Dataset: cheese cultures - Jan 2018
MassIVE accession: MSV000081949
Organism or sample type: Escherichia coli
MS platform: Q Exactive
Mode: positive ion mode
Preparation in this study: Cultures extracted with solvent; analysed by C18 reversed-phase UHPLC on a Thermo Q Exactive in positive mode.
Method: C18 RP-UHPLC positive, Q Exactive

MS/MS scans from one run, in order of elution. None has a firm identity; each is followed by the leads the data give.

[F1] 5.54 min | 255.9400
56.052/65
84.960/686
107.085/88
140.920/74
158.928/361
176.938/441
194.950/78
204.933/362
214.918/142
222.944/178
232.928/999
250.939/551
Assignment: Reads as inorganic or metal-containing ion.

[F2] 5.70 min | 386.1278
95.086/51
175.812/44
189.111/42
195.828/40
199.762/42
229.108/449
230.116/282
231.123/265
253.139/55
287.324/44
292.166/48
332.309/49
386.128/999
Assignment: C18H20N5O3S+; most likely C18H19N5O3S as [M+H]+. No structure assigned.
Fragment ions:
- m/z 95.086 C7H11+
- m/z 229.108 C12H13N4O+
- m/z 230.116 C12H14N4O+•
- m/z 231.123 C12H15N4O+
- m/z 386.128 C18H20N5O3S+ precursor
Ranked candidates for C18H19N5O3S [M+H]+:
- 0.30 Nc1ccc(S(=O)(=O)Nc2nc3ccccc3nc2N2CCOCC2)cc1
- 0.70 none of these

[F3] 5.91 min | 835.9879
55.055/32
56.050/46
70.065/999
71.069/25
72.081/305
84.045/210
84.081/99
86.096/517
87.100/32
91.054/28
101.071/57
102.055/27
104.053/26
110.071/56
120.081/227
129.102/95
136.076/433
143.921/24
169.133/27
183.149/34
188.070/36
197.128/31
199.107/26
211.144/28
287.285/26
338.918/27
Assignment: Small ions: 136.076 C8H10NO+, 129.102 C6H13N2O+, 120.081 C8H10N+, 110.071 C5H8N3+, 101.071 C4H9N2O+, 86.096 C5H12N+, 84.081 C5H10N+, 84.045 C4H6NO+, 72.081 C4H10N+, 70.065 C4H8N+. Commonly read as 136.076 (tyrosine immonium), 120.081 (phenylalanine immonium), 86.096 (leucine or isoleucine immonium), though other structures fit.

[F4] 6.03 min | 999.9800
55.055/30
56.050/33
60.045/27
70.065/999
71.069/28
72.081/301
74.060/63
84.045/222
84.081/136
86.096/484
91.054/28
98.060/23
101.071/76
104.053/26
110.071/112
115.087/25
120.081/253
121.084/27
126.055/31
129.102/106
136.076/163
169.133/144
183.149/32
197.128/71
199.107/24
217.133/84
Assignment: Small ions: 136.076 C8H10NO+, 120.081 C8H10N+, 110.071 C5H8N3+, 101.071 C4H9N2O+, 86.096 C5H12N+, 84.081 C5H10N+, 84.045 C4H6NO+, 74.060 C3H8NO+, 72.081 C4H10N+, 70.065 C4H8N+. Commonly read as 136.076 (tyrosine immonium), 120.081 (phenylalanine immonium), 86.096 (leucine or isoleucine immonium), though other structures fit.

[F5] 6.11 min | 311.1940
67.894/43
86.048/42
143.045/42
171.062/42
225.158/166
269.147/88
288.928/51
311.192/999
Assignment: Best ion formula, uncertain: C14H28N2NaO4+.
Fragment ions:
- m/z 143.045 C5H7N2O3+
- m/z 171.062 C6H12NaO4+
- m/z 225.158 C10H22N2NaO2+ (C4H6O2 lost)
- m/z 269.147 C11H22N2NaO4+ (C3H6 lost)
- m/z 311.192 C14H28N2NaO4+ precursor
Ranked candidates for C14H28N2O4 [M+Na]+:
- 0.17 CC(C)OC(=O)NCCCCCCNC(=O)OC(C)C
- 0.83 none of these

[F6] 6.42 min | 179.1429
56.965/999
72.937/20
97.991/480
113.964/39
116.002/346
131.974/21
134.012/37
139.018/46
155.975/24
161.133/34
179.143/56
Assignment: Best ion formula, uncertain: C12H19O+. This spectrum alone may not be enough to confirm it. Much of the strong signal is not assigned to this ion.

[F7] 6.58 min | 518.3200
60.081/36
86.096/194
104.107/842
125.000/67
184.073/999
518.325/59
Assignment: Candidate ion formulas, none certain: C24H50NNaO7P+ 0.70. The first would be C24H50NO7P as [M+Na]+. Assuming C24H50NNaO7P+: main product ions: 104.107 C5H14NO+, 86.096 C5H12N+.

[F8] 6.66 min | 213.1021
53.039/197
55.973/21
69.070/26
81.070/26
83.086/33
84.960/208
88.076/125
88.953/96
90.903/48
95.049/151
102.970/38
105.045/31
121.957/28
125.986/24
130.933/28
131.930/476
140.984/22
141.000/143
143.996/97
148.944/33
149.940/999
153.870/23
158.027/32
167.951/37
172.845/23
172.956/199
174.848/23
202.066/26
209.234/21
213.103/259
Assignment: Small ions: 95.049 C6H7O+, 88.076 C4H10NO+, 53.039 C4H5+.

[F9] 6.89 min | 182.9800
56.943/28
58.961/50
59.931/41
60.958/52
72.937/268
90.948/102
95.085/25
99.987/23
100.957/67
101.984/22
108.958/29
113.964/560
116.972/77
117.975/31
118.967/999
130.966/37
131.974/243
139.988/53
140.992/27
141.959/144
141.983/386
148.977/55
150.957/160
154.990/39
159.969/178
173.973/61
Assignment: Reads as inorganic or metal-containing ion.

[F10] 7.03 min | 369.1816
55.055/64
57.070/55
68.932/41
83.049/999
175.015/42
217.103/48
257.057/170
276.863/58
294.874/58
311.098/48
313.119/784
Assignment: Neutral losses: C4H8 to 313.119. Candidate ion formulas, none certain: C19H30O5P+ 0.53. The first would be C19H29O5P as [M+H]+. Assuming C19H30O5P+: fragments: 313.119 C15H22O5P+, 257.057 C11H14O5P+, 175.015 C6H8O4P+, 83.049 C5H7O+, 57.070 C4H9+, 55.055 C4H7+.

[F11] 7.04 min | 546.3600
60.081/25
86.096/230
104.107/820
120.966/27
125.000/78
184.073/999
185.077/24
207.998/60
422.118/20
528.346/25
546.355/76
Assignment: Small ions: 104.107 C5H14NO+, 86.096 C5H12N+. Commonly read as 104.107 (choline), though other structures fit.

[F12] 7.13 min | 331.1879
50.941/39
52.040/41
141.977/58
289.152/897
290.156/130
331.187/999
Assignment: Ion formula C18H28NaO4+; adduct and structure open. Another ion of the same compound would help confirm this. Much of the strong signal is not assigned to this ion.

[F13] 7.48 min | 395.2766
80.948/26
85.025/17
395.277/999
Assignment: Ion formula C21H40NaO5+; adduct and structure open. Another ion of the same compound would help confirm this.

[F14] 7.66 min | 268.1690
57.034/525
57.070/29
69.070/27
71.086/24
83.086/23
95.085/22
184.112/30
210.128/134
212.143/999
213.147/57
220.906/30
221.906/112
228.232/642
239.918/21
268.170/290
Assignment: C18H22NO+; most likely C18H21NO as [M+H]+. No structure assigned.
Fragment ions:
- m/z 57.034 C3H5O+
- m/z 210.128 C15H16N+ (C3H6O lost)
- m/z 212.143 C15H18N+ (C3H4O lost)
- m/z 268.170 C18H22NO+ precursor

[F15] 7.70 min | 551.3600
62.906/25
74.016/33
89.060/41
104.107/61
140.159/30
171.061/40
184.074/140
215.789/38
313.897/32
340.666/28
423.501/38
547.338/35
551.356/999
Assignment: Small ions: 104.107 C5H14NO+, 89.060 C4H9O2+. Commonly read as 104.107 (choline), 89.060 (polyethylene glycol unit), though other structures fit.

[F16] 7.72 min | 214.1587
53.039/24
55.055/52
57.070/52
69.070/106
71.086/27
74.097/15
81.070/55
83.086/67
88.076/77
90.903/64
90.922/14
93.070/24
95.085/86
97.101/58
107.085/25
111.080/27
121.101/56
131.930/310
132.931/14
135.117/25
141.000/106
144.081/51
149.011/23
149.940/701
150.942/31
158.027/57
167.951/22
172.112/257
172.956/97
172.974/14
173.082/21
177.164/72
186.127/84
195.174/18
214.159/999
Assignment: Neutral losses: C2H4 to 186.127, C3H6 to 172.112. Small ions: 172.112 C12H14N+, 144.081 C10H10N+, 121.101 C9H13+, 95.085 C7H11+, 83.086 C6H11+, 81.070 C6H9+, 69.070 C5H9+, 57.070 C4H9+, 55.055 C4H7+.
